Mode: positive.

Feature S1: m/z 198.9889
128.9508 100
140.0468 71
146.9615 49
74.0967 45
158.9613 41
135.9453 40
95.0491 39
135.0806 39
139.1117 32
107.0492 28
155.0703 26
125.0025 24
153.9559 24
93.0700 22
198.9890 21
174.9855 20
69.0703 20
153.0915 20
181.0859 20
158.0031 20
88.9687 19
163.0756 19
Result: Probably not a sample metabolite as such: iron adduct ion, FeC3H11O6+. (p = 0.94). Retention time: 1.1 min.

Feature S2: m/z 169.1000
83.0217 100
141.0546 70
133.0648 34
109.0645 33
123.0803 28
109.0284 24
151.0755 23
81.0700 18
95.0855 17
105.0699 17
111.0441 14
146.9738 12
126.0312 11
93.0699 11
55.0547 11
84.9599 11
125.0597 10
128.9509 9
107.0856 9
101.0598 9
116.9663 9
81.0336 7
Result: Fragments with one fitting formula: 107.0856 C8H11+, 105.0699 C8H9+, 95.0855 C7H11+, 93.0699 C7H9+, 81.0700 C6H9+, 55.0547 C4H7+. Retention time: 1.3 min.

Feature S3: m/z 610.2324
126.0219 100 C2H8NO3S+
333.2202 50 C24H29O+
458.2364 33
140.0681 29
315.2115 27 C24H27+
347.0729 26
321.2219 26 C23H29O+
476.2455 19 C23H40O8S+•
209.1325 18 C16H17+
351.2323 16 C24H31O2+
464.2458 16
263.0892 16 C18H15S+
494.2584 15
303.2094 15 C23H27+
208.0636 15 C7H14NO4S+
163.0387 12 C9H7O3+
85.0648 8 C5H9O+
223.1488 7 C17H19+
119.0856 7 C9H11+
513.1489 7
235.1483 6 C18H19+
446.2368 6
Result: C26H44NO11S2+; most likely C26H43NO11S2 as [M+H]+. No structure assigned. (p = 0.90). Retention time: 1.6 min.

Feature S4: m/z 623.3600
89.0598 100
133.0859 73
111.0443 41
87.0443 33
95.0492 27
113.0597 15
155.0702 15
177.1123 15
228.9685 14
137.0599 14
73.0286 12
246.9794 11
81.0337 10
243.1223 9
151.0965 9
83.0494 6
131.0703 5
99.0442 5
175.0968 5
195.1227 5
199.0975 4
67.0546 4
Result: Fragments with one fitting formula: 89.0598 C4H9O2+, 87.0443 C4H7O2+, 73.0286 C3H5O2+. Often a marker: 89.0598 (polyethylene glycol unit); isomers are possible. Retention time: 1.9 min.

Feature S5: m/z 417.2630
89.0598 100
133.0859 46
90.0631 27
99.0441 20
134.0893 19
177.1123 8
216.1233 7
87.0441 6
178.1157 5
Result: Fragments with one fitting formula: 89.0598 C4H9O2+, 87.0441 C4H7O2+. Often a marker: 89.0598 (polyethylene glycol unit); isomers are possible. Retention time: 1.9 min.

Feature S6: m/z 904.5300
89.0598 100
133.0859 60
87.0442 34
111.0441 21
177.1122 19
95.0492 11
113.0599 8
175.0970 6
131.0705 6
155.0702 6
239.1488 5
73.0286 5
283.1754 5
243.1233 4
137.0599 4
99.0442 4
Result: Fragments with one fitting formula: 89.0598 C4H9O2+, 87.0442 C4H7O2+. Often a marker: 89.0598 (polyethylene glycol unit); isomers are possible. Retention time: 2.1 min.

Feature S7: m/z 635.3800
89.0599 100 C4H9O2+
133.0860 52 C6H13O3+
87.0442 17 C4H7O2+
177.1123 10 C8H17O4+
103.0391 9 C4H7O3+
131.0704 4 C6H11O3+
Result: [M+H]+ of C28H58O15, probably HO-PEG14-OH, OCCOCCOCCOCCOCCOCCOCCOCCOCCOCCOCCOCCOCCOCCO. (p = 0.83). Retention time: 2.2 min.
Structure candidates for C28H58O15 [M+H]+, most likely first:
HO-PEG14-OH, OCCOCCOCCOCCOCCOCCOCCOCCOCCOCCOCCOCCOCCOCCO, p=0.83
other, p=0.17

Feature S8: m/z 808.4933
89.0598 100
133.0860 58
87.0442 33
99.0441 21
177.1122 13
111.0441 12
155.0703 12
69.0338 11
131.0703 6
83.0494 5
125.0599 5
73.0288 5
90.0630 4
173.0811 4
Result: Fragments with one fitting formula: 89.0598 C4H9O2+, 87.0442 C4H7O2+, 73.0288 C3H5O2+. Often a marker: 89.0598 (polyethylene glycol unit); isomers are possible. Retention time: 2.2 min.

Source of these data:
Sample origin: Homo sapiens
MS platform: Q Exactive
Extract: ethanol-water (9:1)
Method: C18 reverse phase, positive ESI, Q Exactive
Time: day 5
Material: feces
